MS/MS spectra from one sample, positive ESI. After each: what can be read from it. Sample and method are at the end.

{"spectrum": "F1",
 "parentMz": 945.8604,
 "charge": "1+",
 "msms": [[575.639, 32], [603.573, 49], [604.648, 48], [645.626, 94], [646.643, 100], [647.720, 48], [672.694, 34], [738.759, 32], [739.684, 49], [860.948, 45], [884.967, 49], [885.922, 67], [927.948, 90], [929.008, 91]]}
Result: Ion formula probably C59H113N2O6+. This ion alone may not settle the call. Retention 28.9 min.

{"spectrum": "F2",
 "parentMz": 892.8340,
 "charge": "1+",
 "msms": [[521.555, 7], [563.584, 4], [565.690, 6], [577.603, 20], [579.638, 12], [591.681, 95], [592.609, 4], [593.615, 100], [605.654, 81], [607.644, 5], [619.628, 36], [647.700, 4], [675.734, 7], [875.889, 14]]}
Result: Ion formula probably C56H110NO6+. This scan alone may not settle the call. Retention 29.1 min.

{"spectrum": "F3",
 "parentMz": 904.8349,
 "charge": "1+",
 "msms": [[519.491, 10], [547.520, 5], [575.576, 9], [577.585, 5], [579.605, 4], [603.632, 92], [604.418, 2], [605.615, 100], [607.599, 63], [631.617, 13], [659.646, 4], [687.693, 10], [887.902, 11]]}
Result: Ion formula probably C57H110NO6+. Retention 29.0 min.

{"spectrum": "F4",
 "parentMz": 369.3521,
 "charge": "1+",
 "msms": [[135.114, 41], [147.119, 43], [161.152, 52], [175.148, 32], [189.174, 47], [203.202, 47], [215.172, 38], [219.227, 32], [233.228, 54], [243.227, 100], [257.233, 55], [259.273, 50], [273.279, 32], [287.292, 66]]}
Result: Ion formula probably C27H45+. This scan alone may not settle the call. Much of the strong signal is not assigned to this ion. Retention 29.0 min.

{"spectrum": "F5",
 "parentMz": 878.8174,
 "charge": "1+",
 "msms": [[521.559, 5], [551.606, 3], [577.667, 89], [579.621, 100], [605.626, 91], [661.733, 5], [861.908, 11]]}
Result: Ion formula probably C55H108NO6+. Retention 28.8 min.
Assigned peaks: 577.667: C41H85+; 605.626: C41H81O2+

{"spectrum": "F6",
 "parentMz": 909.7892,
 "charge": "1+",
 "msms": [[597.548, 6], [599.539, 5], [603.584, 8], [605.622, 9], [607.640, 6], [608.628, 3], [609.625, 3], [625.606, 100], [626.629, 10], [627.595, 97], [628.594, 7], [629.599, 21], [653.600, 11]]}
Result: Ion formula C57H106NaO6+; adduct and structure open. This scan alone may not settle the call. Retention 28.9 min.

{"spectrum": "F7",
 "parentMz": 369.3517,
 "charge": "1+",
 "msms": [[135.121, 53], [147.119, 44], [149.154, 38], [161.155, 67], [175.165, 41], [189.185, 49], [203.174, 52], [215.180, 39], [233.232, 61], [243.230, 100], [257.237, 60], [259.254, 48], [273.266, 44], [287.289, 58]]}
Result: Ion formula probably C27H45+. This scan alone may not settle the call. Much of the strong signal is not assigned to this ion. Retention 28.9 min.

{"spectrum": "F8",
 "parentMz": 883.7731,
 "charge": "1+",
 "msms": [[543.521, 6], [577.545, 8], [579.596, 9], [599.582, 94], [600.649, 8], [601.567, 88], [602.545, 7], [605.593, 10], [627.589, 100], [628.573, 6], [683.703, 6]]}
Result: Ion formula C55H104NaO6+; adduct and structure open. This scan alone may not settle the call. Retention 28.9 min.

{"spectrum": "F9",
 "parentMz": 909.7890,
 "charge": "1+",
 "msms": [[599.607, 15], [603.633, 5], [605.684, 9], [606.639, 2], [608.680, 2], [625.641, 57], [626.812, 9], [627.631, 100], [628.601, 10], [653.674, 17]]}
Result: Likely formula C57H106O6 ([M+Na]+, ion C57H106NaO6+). This scan alone may not settle the call. Retention 28.7 min.
Assigned peaks: 627.631: C40H83O4+

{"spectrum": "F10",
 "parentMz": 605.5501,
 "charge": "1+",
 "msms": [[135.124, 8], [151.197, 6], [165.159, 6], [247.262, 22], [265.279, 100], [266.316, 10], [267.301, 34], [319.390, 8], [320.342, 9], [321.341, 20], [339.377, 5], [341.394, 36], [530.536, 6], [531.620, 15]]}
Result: Ion formula C39H73O4+; adduct and structure open. This scan alone may not settle the call. Retention 28.9 min.

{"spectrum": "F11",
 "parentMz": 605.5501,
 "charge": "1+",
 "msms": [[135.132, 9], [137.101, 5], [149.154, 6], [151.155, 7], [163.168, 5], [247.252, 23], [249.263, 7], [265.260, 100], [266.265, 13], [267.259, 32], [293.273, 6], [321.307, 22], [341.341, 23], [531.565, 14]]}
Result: Ion formula C39H73O4+; adduct and structure open. This scan alone may not settle the call. Retention 28.7 min.

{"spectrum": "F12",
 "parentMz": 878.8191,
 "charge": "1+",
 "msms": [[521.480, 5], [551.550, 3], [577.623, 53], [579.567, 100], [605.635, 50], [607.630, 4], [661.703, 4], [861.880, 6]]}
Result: Ion formula probably C55H108NO6+. This scan alone may not settle the call. Retention 29.0 min.

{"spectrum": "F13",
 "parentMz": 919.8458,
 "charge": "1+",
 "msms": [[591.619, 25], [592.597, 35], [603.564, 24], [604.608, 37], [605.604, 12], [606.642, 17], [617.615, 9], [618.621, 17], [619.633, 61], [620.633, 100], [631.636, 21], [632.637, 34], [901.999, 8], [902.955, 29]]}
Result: Ion formula probably C57H111N2O6+. This ion alone may not settle the call. Retention 28.9 min.

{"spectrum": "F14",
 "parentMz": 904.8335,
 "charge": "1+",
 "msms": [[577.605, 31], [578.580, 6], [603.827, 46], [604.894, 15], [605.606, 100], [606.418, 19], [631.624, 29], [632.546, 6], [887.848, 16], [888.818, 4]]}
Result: Ion formula probably C57H110NO6+. Retention 28.7 min.

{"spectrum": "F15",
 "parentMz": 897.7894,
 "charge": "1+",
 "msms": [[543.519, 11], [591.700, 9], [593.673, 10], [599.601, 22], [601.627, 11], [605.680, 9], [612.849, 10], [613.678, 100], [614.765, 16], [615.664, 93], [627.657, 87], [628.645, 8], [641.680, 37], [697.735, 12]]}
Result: Ion formula probably C56H106NaO6+. This scan alone may not settle the call. Retention 29.1 min.

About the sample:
Source: Homo sapiens
Mass spectrometer: LTQ Velos ETD
Method: LC-MS/MS lipidomics, positive mode
Material: blood plasma
Title: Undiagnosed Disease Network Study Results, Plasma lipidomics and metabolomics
